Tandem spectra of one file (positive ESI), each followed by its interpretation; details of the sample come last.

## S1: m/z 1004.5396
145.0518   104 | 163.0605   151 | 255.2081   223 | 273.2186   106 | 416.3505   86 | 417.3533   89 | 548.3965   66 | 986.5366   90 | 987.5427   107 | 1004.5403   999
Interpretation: C49H82NO20+; most likely C49H81NO20 as [M+H]+. No structure assigned. Likely class: Steroids and steroid derivatives. RT = 216 s.
Ranked candidates for C49H81NO20 [M+H]+: 0.05 CC1CCC2CC3C(CC4C5CCC6CC(OC7OC(CO)C(OC8OC(CO)C(O)C(OC9OC(CO)C(O)C9O)C8OC8OC(CO)C(O)C(O)C8O)C(O)C7O)CCC6(C)C5CCC43C)N2C1; 0.04 CC1CCC2(NC1)OC1CC3C4CCC5CC(OC6OC(COC7OC(CO)C(O)C(O)C7O)C(O)C(OC7OCC(O)C(O)C7O)C6OC6OCC(O)C(O)C6O)CCC5(C)C4CCC3(C)C1C2C (in silico); 0.03 CC1CCC2(NC1)OC1CC3C4CCC5CC(OC6OC(CO)C(O)C(OC7OCC(O)C(OC8OC(CO)C(O)C(O)C8O)C7O)C6OC6OCC(O)C(O)C6O)CCC5(C)C4CCC3(C)C1C2C (in silico); 0.88 none of these
Assigned peaks: 1004.5403 = precursor; 986.5366 = C49H80NO19+ loss of H2O; 417.3533 = C31H45+; 163.0605 = C6H11O5+

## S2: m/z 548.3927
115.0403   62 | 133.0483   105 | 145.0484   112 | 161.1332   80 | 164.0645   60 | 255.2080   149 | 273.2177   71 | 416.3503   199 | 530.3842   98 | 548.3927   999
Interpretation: Tentative composition C32H54NO6+. RT = 217 s

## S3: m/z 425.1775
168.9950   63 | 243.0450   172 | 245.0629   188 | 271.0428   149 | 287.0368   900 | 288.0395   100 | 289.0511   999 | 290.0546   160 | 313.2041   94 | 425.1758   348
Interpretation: C19H30NaO9+; most likely C19H30O9 as [M+Na]+. No structure assigned. RT = 233 s

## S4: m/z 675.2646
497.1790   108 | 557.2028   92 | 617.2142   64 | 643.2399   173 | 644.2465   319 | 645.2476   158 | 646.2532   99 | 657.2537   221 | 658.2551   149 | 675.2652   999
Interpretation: Mass differences fit H2O to 657.2537, CH4O to 643.2399. Formula candidates: C35H39N4O10+ (score 0.21, explains 85%). RT = 288 s

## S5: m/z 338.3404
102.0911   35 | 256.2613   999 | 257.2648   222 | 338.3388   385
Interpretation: Composition C22H44NO+; not identified further. A better scan would help confirm this. RT = 502 s

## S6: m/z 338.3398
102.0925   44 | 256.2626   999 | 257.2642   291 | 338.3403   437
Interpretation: Likely N-cyclohexylhexadecanamide, CCCCCCCCCCCCCCCC(=O)NC1CCCCC1 or a close isomer (C22H43NO, [M+H]+). RT = 503 s.
Ranked candidates for C22H43NO [M+H]+: 0.75 N-cyclohexylhexadecanamide, CCCCCCCCCCCCCCCC(=O)NC1CCCCC1; 0.25 none of these
Assigned peaks: 338.3403 = precursor; 256.2626 = C16H34NO+ loss of C6H10; 102.0925 = C5H12NO+

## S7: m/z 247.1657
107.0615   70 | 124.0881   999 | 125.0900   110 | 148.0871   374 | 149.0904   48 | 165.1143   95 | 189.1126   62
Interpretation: Tentative composition C12H19N6+. RT = 519 s.
Assigned peaks: 189.1126 = C10H13N4+ loss of C2H6N2; 165.1143 = C8H13N4+ loss of C4H6N2; 148.0871 = C8H10N3+ loss of C4H9N3; 124.0881 = C6H10N3+; 107.0615 = C6H7N2+

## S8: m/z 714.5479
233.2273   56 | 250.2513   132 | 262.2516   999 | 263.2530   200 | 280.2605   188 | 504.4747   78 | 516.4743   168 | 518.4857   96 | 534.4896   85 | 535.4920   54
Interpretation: A weak lead: HexCer 34:2;O3, C40H75NO9, [M+H]+. RT = 520 s.
Assigned peaks: 535.4920 = C38H63O+; 534.4896 = C34H64NO3+; 504.4747 = C33H62NO2+; 262.2516 = C18H32N+; 250.2513 = C17H32N+; 233.2273 = C17H29+

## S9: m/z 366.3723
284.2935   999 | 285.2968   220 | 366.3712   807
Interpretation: Tentatively N-cyclohexyloctadecanamide, CCCCCCCCCCCCCCCCCC(=O)NC1CCCCC1 or a related isomer (C24H47NO, [M+H]+). RT = 536 s.
Ranked candidates for C24H47NO [M+H]+: 0.66 N-cyclohexyloctadecanamide, CCCCCCCCCCCCCCCCCC(=O)NC1CCCCC1; 0.34 none of these
Assigned peaks: 366.3712 = precursor; 284.2935 = C18H38NO+ loss of C6H10

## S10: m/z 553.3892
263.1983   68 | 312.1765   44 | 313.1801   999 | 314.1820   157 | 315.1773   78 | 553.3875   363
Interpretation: C30H58NaO5S+; most likely C30H58O5S as [M+Na]+. No structure assigned. RT = 559 s.
Ranked candidates for C30H58O5S [M+Na]+: 0.37 Didodecyl 3,3'-sulphinylbispropionate, CCCCCCCCCCCCOC(=O)CC[S+]([O-])CCC(=O)OCCCCCCCCCCCC; 0.63 none of these
Assigned peaks: 553.3875 = precursor; 313.1801 = C15H30NaO3S+; 263.1983 = C15H28NaO2+

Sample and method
Species: Solanum lycopersicum
MS platform: maXis
Study design: Untargeted LC-MS/MS metabolomics of dissected aerial tissues (leaf, stem, flower, fruit, petiole) of tomato, pepper and Bluewitch nightshade plants, to map metabolite distribution across plant parts for 3D imaging. Tissue types are compared within each species.
Preparation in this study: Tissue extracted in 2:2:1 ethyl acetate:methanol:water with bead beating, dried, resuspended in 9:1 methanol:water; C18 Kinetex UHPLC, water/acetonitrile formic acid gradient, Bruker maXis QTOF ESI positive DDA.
This injection: material: petiole; method: maXis QTOF, C18, positive mode
Data set: 3D Nightshade MaXis
Repository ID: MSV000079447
